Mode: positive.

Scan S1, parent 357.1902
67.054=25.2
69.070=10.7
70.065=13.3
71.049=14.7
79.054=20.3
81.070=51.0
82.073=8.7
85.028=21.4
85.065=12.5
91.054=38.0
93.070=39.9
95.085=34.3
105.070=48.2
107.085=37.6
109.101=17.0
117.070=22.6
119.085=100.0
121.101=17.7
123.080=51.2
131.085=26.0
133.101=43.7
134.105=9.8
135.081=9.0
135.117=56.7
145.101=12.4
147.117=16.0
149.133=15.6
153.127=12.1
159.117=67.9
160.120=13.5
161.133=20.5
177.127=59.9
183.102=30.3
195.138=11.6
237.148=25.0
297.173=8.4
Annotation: Mass differences fit C6H10O5 to 195.138, C6H12O6 to 177.127. Fragments with one fitting formula: 161.133 C12H17+, 159.117 C12H15+, 153.127 C10H17O+, 149.133 C11H17+, 147.117 C11H15+, 145.101 C11H13+, 135.117 C10H15+, 135.081 C9H11O+, 131.085 C10H11+, 123.080 C8H11O+, 121.101 C9H13+, 119.085 C9H11+, 117.070 C9H9+, 109.101 C8H13+, 107.085 C8H11+, 105.070 C8H9+, 95.085 C7H11+, 93.070 C7H9+, 91.054 C7H7+, 85.065 C5H9O+, 85.028 C4H5O2+, 81.070 C6H9+, 79.054 C6H7+, 71.049 C4H7O+, 70.065 C4H8N+, 69.070 C5H9+, 67.054 C5H7+. Formula: undetermined. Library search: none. It comes off at 272 s.

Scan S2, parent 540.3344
58.042=6.7
70.066=6.1 <C4H8N+>
71.049=4.5 <C4H7O+>
73.029=29.8 <C3H5O2+>
73.065=7.0 <C4H9O+>
79.054=5.1 <C6H7+>
80.054=11.1
81.070=10.4 <C6H9+>
87.044=26.9 <C4H7O2+>
89.060=100.0
90.063=4.8
93.070=6.3 <C7H9+>
95.086=8.6 <C7H11+>
102.068=12.6
103.065=4.5
105.070=5.8 <C8H9+>
107.085=9.0 <C8H11+>
109.101=8.1 <C8H13+>
119.086=4.7 <C9H11+>
121.101=5.7 <C9H13+>
122.027=4.4 <C3H8NO2S+>
124.081=10.5
126.022=15.0 <C2H8NO3S+>
133.086=48.8
135.117=6.9 <C10H15+>
145.101=7.1 <C11H13+>
147.117=4.4 <C11H15+>
157.101=5.0 <C12H13+>
159.117=7.7 <C12H15+>
161.132=4.6 <C12H17+>
165.091=22.7 <C10H13O2+>
177.112=16.0
188.103=5.7
253.194=4.8 <C19H25+>
447.347=7.9 <C28H47O4+>
504.314=9.6 <C29H46NO4S+>
Annotation: Ion formula C29H50NO6S+; adduct and structure open. A better scan would help confirm this. It comes off at 272 s.

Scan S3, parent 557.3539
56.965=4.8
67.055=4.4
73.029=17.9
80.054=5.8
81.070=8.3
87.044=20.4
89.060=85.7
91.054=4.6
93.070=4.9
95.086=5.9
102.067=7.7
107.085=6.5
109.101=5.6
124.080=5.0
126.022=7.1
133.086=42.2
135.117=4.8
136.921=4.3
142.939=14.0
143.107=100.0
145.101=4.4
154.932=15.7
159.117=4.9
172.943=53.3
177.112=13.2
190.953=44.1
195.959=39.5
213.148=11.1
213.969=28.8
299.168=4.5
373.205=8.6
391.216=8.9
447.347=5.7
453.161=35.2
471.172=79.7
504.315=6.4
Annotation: Tentative composition C26H53O12+. A better scan would help confirm this. Some main peaks are unassigned, so the spectrum may be mixed. It comes off at 272 s.

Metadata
Organism or sample type: Homo sapiens
Instrument: Q Exactive
Study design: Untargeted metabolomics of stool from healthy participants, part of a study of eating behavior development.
Method: C18 RP-UHPLC, Q Exactive, positive mode
Extract: ethanol-water (9:1)
Material: stool
Clinical group: healthy
Project: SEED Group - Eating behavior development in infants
